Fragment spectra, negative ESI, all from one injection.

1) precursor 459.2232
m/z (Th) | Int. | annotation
59.0138 | 1.00 | C2H3O2-
69.1022 | 0.20 | 
75.9894 | 0.22 | 
87.0085 | 0.22 | C3H3O3-
97.0657 | 0.21 | C6H9O-
459.2255 | 0.41 | C22H35O10- (precursor)
Call: Ion formula C22H35O10-; adduct and structure open. This scan alone may not settle the call. The spectrum may be mixed. Retention time: 12.9 min. Energy setting: 30.

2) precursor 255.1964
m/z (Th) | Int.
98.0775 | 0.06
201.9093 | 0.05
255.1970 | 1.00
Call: Ion formula C15H27O3-; adduct and structure open. This scan alone may not settle the call. The spectrum may be mixed. Retention time: 12.9 min. Energy setting: 30.

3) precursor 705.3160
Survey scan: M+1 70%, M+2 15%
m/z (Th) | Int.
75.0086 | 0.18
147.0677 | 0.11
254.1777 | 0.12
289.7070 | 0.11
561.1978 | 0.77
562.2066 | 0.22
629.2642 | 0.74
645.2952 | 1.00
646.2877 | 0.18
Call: Mass differences fit C2H4O2 to 645.2952. Retention time: 12.9 min. Energy setting: 30.

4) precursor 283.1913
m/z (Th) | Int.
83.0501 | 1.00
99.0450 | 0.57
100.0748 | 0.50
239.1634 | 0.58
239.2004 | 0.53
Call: Likely formula C16H28O4 ([M-H]-, ion C16H27O4-). The spectrum may be mixed. Retention time: 12.9 min. Energy setting: 30.

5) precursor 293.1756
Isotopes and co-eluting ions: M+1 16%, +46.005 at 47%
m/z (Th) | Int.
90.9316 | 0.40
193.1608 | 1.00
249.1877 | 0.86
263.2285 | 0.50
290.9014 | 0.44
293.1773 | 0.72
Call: Ion formula C17H25O4-; adduct and structure open. This scan alone may not settle the call. Retention time: 12.9 min. Energy setting: 30.

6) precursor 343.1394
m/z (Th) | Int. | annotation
59.0140 | 1.00 | C2H3O2-
81.0902 | 0.30 | 
221.8399 | 0.25 | 
332.9708 | 0.26 | 
Call: Ion formula probably C16H23O8-. The spectrum may be mixed. Retention time: 12.9 min. Energy setting: 30.

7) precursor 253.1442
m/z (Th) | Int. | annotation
59.0141 | 0.11 | C2H3O2-
113.9562 | 0.12 | 
209.1550 | 1.00 | C13H21O2- (loss of CO2)
Call: Likely formula C14H22O4 ([M-H]-, ion C14H21O4-). The spectrum may be mixed. Retention time: 12.9 min. Energy setting: 30.
Possible structures for C14H22O4 [M-H]- (probability): C=C1C(=O)OC(CCCCCCCC)C1C(=O)O, p=0.26 | 4-methyl-2-octyl-5-oxo-2H-furan-3-carboxylic acid, CCCCCCCCC1OC(=O)C(C)=C1C(=O)O, p=0.04 | not listed, p=0.70

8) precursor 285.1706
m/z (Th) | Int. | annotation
51.9976 | 0.25 | 
59.0139 | 1.00 | C2H3O2-
87.0089 | 0.27 | C3H3O3-
103.9543 | 0.22 | 
180.7932 | 0.21 | 
216.9311 | 0.25 | 
285.1736 | 0.33 | C15H25O5- (precursor)
Call: Ion formula probably C15H25O5-. The spectrum may be mixed. Retention time: 12.9 min. Energy setting: 30.

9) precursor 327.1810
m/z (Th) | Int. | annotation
54.9865 | 0.31 | 
59.0139 | 1.00 | C2H3O2-
309.2453 | 0.46 | 
Call: Ion formula probably C17H27O6-. This scan alone may not settle the call. The spectrum may be mixed. Retention time: 12.9 min. Energy setting: 30.

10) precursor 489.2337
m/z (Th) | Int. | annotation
51.9876 | 0.34 | 
59.0138 | 1.00 | C2H3O2-
97.0654 | 0.42 | C6H9O-
113.0609 | 0.34 | C6H9O2-
166.0954 | 0.37 | 
Call: Ion formula probably C23H37O11-. The spectrum may be mixed. Retention time: 12.9 min. Energy setting: 30.

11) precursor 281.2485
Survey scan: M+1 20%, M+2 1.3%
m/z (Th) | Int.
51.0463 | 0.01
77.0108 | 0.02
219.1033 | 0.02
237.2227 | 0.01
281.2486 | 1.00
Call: Ion formula probably C18H33O2-. May be an in-source fragment. Retention time: 12.9 min. Energy setting: 30.

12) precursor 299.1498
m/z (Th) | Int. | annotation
59.0142 | 0.54 | C2H3O2-
71.0138 | 0.34 | C3H3O2-
87.0087 | 0.41 | C3H3O3-
139.0778 | 0.29 | 
217.0020 | 0.36 | 
299.1490 | 1.00 | C15H23O6- (precursor)
Call: Ion formula probably C15H23O6-. The spectrum may be mixed. Retention time: 12.9 min. Energy setting: 30.

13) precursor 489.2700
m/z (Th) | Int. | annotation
59.0139 | 1.00 | C2H3O2-
87.0090 | 0.56 | C3H3O3-
97.0662 | 0.47 | C6H9O-
111.1112 | 0.45 | 
Call: Ion formula probably C24H41O10-. This scan alone may not settle the call. The spectrum may be mixed. Retention time: 12.9 min. Energy setting: 30.

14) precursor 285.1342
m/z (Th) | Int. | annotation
55.9544 | 0.34 | 
59.0138 | 1.00 | C2H3O2-
87.0089 | 0.55 | C3H3O3-
127.0405 | 0.37 | C6H7O3-
267.1974 | 0.39 | 
285.1355 | 0.41 | C14H21O6- (precursor)
Call: Ion formula probably C14H21O6-. The spectrum may be mixed. Retention time: 12.9 min. Energy setting: 30.

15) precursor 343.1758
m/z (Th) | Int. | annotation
59.0139 | 1.00 | C2H3O2-
87.0090 | 0.48 | C3H3O3-
111.9637 | 0.25 | 
151.1999 | 0.30 | 
236.2636 | 0.27 | 
Call: Ion formula probably C17H27O7-. The spectrum may be mixed. Retention time: 12.9 min. Energy setting: 30.

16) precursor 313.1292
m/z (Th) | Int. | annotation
59.0138 | 1.00 | C2H3O2-
82.1084 | 0.19 | 
87.0091 | 0.20 | C3H3O3-
91.0223 | 0.25 | 
151.1190 | 0.15 | 
231.0861 | 0.22 | 
255.1967 | 0.17 | 
Call: Ion formula probably C15H21O7-. This scan alone may not settle the call. The spectrum may be mixed. Retention time: 12.9 min. Energy setting: 30.

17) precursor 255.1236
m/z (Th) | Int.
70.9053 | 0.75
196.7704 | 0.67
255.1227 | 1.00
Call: Ion formula C13H19O5-; adduct and structure open. This scan alone may not settle the call. The spectrum may be mixed. Retention time: 12.9 min. Energy setting: 30.

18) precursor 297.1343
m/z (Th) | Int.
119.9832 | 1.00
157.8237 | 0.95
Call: Ion formula probably C15H21O6-. This scan alone may not settle the call. The spectrum may be mixed. Retention time: 12.9 min. Energy setting: 30.

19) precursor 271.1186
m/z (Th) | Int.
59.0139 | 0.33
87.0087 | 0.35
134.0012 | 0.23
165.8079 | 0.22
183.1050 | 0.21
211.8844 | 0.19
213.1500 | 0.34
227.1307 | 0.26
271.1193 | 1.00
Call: Ion formula C13H19O6-; adduct and structure open. This scan alone may not settle the call. The spectrum may be mixed. Retention time: 13.0 min. Energy setting: 30.

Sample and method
Organism or sample type: Caenorhabditis elegans
Acquired on: Thermo Orbitrap ID-X Tribrid
Study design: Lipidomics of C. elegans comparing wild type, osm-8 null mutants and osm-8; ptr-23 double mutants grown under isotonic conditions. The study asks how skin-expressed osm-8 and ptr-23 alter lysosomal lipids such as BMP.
Genotype: wild type
Medium: NGM plates with OP50, 51 mM NaCl
Method: negative mode lipidomics, C18
Material: whole worms (day 1 adults)
Time: day 1 adult
Project: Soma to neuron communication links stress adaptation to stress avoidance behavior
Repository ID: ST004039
